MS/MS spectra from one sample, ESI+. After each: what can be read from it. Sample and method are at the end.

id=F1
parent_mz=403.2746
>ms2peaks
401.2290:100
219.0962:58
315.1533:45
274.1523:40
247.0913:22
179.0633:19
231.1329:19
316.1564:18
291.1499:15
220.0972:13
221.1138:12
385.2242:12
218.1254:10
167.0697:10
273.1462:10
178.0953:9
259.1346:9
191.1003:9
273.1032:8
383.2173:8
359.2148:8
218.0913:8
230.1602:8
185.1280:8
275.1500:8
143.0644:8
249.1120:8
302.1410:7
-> Best ion formula, uncertain: C25H36N2NaO+. This ion alone may not settle the call. Some main peaks are unassigned, so the spectrum may be mixed. It comes off at 400 s.

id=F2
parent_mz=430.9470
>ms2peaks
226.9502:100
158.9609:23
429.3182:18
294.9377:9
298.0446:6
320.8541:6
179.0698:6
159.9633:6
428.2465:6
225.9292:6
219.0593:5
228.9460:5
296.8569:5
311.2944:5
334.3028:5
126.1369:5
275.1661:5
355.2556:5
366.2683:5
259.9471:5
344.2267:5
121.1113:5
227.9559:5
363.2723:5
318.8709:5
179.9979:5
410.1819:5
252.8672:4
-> Likely inorganic or metal-containing ion. This scan alone may not settle the call. It comes off at 608 s.

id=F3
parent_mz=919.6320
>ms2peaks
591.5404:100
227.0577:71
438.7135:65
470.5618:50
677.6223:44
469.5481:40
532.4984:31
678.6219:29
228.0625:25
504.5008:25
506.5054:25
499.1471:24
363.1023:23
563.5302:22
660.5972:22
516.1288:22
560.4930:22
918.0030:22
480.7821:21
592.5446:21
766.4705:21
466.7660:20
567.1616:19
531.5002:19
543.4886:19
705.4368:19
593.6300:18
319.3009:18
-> Tentatively the lipid PI 40:2 (C49H91O13P, [M+H]+). It comes off at 691 s.

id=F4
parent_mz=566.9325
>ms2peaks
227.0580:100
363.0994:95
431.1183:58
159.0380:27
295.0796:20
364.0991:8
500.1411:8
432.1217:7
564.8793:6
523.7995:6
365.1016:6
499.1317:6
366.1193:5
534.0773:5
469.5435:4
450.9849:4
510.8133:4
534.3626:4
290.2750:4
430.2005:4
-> Likely inorganic or metal-containing ion. This scan alone may not settle the call. It comes off at 696 s.

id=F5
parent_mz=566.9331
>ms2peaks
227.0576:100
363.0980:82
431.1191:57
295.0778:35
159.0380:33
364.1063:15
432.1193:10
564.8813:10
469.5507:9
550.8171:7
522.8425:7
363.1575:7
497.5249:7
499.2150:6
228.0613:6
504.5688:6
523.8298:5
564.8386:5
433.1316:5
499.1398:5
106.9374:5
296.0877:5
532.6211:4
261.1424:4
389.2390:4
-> Likely inorganic or metal-containing ion. This scan alone may not settle the call. It comes off at 697 s.

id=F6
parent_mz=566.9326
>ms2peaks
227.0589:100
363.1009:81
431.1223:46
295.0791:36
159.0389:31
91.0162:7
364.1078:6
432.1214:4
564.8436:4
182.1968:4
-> Likely inorganic or metal-containing ion. This scan alone may not settle the call. It comes off at 728 s.

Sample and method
Organism or sample type: Cyanobacteria
Instrument: maXis
Preparation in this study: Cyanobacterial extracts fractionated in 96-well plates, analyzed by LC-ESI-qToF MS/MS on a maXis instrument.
Method: LC-ESI-qToF MS/MS, maXis
Study: Cyanobacteria
Accession: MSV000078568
